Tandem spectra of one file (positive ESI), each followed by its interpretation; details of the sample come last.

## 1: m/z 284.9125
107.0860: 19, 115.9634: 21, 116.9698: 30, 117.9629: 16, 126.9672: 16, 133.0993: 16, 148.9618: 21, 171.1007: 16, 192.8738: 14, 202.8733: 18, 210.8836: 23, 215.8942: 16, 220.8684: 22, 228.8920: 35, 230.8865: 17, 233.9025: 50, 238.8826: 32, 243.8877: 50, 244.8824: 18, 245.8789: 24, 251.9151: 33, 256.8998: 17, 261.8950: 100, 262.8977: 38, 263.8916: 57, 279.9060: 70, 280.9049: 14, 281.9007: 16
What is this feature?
Likely inorganic or metal-containing ion. RT 556 s.

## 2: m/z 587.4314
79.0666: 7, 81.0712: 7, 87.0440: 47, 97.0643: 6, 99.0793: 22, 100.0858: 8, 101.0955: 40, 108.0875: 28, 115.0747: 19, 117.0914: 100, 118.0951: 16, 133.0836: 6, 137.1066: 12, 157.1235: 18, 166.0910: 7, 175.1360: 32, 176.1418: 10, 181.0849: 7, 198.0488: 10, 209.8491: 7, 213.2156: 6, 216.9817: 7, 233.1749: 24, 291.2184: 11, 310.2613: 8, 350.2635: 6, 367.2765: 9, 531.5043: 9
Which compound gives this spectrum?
Small ions: 157.1235 C9H17O2+, 87.0440 C4H7O2+. No confident formula. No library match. RT 559 s.

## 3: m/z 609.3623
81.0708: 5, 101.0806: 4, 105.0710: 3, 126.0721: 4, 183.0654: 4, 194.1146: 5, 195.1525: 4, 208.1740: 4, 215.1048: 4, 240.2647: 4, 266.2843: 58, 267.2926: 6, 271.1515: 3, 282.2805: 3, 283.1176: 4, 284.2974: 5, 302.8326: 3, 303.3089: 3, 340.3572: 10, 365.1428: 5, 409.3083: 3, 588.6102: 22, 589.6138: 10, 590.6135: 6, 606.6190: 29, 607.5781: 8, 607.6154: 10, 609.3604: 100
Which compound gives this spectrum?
Small ions: 105.0710 C8H9+, 81.0708 C6H9+. No confident formula. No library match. RT 553 s.

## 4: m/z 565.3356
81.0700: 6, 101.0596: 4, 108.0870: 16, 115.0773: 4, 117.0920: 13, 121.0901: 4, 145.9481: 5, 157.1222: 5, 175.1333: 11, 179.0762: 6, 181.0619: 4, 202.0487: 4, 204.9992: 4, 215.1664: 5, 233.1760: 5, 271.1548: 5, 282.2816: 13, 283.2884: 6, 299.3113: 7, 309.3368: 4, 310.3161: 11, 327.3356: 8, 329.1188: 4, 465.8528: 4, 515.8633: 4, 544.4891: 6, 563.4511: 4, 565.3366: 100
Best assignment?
Small ions: 117.0920 C6H13O2+, 81.0700 C6H9+. No confident formula. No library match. RT 553 s.

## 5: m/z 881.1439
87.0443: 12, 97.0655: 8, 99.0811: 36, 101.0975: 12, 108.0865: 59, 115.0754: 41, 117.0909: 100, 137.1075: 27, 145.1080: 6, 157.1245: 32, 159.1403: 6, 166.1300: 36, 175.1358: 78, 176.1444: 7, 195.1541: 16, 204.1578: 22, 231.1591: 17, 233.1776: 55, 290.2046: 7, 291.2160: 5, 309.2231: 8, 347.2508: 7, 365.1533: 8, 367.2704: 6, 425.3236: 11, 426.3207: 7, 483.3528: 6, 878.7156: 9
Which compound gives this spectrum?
Small ions: 137.1075 C8H13N2+, 99.0811 C6H11O+, 97.0655 C6H9O+, 87.0443 C4H7O2+. No confident formula. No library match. RT 558 s.

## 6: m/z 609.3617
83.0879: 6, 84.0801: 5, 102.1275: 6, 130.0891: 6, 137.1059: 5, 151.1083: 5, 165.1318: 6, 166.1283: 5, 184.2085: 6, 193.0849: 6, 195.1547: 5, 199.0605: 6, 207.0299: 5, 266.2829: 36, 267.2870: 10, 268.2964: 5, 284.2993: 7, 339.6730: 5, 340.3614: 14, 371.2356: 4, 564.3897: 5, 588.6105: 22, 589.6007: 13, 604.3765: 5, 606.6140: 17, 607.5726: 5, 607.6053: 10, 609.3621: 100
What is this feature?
Small ions: 151.1083 C5H15N2O3+, 102.1275 C6H16N+. No confident formula. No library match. RT 555 s.

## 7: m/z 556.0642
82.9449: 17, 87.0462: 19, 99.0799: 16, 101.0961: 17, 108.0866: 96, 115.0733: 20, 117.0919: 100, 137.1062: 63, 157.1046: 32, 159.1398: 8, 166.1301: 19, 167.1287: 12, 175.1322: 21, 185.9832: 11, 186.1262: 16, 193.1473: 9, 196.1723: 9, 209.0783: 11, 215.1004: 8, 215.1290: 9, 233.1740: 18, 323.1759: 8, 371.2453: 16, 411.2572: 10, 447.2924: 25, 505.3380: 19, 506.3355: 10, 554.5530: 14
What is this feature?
Tentative composition C22H18Cl2F6N3O3+. This scan alone may not settle the call. RT 535 s.

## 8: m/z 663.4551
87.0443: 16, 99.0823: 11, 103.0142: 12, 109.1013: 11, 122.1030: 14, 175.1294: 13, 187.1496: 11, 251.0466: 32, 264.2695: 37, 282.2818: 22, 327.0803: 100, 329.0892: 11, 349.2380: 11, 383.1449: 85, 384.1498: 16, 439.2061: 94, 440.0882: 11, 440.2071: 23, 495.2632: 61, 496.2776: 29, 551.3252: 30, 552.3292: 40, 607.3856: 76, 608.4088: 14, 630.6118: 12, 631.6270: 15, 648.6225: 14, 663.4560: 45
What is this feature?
C42H64O4P+; most likely C42H63O4P as [M+H]+. No structure assigned. RT 540 s.

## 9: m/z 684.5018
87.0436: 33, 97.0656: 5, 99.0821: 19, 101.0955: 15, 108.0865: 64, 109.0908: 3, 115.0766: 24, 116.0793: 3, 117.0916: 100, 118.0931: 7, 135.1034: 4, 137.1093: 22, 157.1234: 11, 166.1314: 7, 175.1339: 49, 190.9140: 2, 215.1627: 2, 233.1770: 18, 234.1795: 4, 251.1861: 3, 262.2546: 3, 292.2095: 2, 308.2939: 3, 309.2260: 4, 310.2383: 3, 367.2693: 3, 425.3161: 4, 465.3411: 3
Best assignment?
Small ions: 157.1234 C9H17O2+, 117.0916 C6H13O2+, 115.0766 C6H11O2+. No confident formula. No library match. RT 550 s.

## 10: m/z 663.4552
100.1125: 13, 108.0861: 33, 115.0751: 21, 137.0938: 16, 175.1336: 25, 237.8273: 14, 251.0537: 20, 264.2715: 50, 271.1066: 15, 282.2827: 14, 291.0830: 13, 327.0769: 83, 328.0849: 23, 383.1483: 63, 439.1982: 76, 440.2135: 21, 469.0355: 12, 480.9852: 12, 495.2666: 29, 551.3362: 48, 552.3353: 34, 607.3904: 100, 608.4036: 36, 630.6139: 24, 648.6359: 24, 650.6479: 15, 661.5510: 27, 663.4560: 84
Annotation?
C42H64O4P+; most likely C42H63O4P as [M+H]+. No structure assigned. RT 539 s.

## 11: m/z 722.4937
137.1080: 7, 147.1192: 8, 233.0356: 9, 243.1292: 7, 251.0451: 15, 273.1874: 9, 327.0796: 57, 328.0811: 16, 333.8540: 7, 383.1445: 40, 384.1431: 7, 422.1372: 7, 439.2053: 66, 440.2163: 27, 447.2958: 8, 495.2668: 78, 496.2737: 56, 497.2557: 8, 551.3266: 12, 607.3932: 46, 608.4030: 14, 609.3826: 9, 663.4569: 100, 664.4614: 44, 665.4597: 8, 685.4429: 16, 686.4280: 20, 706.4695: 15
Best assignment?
Tentative composition C44H69NO5P+. RT 542 s.
Annotated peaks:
- 663.4569: C42H64O4P+ (C2H5NO lost)
- 607.3932: C38H56O4P+
- 496.2737: C30H41O4P+•
- 495.2668: C30H40O4P+
- 439.2053: C26H32O4P+
- 327.0796: C18H16O4P+
- 273.1874: C18H25O2+

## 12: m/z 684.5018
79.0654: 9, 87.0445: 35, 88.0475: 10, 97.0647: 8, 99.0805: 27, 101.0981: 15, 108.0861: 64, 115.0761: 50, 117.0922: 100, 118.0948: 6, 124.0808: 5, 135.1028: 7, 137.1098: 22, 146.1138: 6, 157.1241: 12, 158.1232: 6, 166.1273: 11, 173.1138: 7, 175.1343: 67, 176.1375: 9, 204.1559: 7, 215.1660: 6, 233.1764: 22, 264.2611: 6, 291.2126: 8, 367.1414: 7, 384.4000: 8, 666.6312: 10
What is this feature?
Small ions: 135.1028 C6H15O3+, 117.0922 C6H13O2+, 115.0761 C6H11O2+, 87.0445 C4H7O2+. No confident formula. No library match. RT 537 s.

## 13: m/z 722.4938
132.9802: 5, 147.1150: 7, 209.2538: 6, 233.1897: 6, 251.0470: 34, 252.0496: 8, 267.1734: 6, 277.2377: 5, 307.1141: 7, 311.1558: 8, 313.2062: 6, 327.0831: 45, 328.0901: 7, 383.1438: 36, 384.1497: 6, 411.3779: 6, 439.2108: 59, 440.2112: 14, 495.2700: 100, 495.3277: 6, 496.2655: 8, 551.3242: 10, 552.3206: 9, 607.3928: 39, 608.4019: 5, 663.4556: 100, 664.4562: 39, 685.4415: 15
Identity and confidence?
Tentative composition C44H69NO5P+. RT 542 s.
Annotated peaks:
- 663.4556: C42H64O4P+ (C2H5NO lost)
- 607.3928: C38H56O4P+
- 496.2655: C29H39NO4P+
- 495.2700: C30H40O4P+
- 307.1141: C23H15O+
- 267.1734: C12H28O4P+
- 251.0470: C12H12O4P+

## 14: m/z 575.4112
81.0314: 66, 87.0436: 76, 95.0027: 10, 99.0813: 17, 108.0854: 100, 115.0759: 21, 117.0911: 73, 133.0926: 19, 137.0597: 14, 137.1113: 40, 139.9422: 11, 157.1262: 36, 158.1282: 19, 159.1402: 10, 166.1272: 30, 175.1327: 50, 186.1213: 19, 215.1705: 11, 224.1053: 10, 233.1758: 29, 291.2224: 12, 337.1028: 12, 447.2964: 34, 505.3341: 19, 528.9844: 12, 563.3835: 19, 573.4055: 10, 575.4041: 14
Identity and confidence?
Small ions: 115.0759 C6H11O2+, 99.0813 C6H11O+, 87.0436 C4H7O2+. No confident formula. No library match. RT 548 s.

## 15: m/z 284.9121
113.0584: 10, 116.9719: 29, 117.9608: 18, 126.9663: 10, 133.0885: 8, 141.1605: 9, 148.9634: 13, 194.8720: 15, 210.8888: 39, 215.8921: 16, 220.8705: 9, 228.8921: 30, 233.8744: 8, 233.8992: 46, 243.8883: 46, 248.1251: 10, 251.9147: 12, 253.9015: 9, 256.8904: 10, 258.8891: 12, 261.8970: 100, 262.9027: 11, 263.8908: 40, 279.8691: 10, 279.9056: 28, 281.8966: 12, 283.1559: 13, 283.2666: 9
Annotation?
Likely inorganic or metal-containing ion. RT 555 s.

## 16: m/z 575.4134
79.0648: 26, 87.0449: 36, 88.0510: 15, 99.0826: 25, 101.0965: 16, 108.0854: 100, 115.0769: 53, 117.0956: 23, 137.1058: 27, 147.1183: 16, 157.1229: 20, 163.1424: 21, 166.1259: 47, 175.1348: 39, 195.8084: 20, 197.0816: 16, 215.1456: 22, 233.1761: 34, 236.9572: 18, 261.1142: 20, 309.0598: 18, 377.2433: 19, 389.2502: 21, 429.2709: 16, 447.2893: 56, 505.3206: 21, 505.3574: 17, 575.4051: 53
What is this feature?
Small ions: 157.1229 C9H17O2+, 147.1183 C11H15+, 101.0965 C6H13O+, 87.0449 C4H7O2+. No confident formula. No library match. RT 545 s.

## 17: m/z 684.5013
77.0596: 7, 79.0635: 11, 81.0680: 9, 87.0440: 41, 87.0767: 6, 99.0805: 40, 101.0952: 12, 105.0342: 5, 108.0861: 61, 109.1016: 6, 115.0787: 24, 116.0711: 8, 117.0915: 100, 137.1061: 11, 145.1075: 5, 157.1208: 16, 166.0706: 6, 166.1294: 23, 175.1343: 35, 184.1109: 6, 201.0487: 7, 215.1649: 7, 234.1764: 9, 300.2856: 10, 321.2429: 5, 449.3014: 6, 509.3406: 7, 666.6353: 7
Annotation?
Small ions: 117.0915 C6H13O2+, 116.0711 C5H10NO2+, 109.1016 C8H13+, 87.0440 C4H7O2+, 77.0596 C3H9O2+. No confident formula. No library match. RT 538 s.

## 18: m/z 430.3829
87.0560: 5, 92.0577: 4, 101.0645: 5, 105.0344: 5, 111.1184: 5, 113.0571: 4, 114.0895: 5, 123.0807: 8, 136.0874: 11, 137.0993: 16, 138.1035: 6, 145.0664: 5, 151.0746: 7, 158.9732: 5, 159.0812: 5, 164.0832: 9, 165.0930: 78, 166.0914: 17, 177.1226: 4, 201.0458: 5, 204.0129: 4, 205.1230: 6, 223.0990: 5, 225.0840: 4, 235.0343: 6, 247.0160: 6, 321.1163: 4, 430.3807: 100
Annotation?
Small ions: 136.0874 C7H10N3+, 87.0560 C3H7N2O+. No confident formula. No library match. RT 555 s.

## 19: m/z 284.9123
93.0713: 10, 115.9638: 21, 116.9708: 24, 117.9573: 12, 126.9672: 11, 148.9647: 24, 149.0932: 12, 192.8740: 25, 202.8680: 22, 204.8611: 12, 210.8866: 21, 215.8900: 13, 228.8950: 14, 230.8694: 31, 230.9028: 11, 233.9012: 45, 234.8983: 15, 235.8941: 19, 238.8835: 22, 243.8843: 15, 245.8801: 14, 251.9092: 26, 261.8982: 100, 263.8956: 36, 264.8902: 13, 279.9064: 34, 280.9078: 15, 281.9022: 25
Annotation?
Likely inorganic or metal-containing ion. RT 555 s.

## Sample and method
Organism or sample type: Homo sapiens
Mass spectrometer: maXis
Material: stool
Extract: 90% EtOH
Clinical group: vaginal birth
Treatment: antibiotic use within <6 months
Dataset: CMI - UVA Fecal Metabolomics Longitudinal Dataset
Keywords: CMI, GNPS, Fecal, Metabolomics
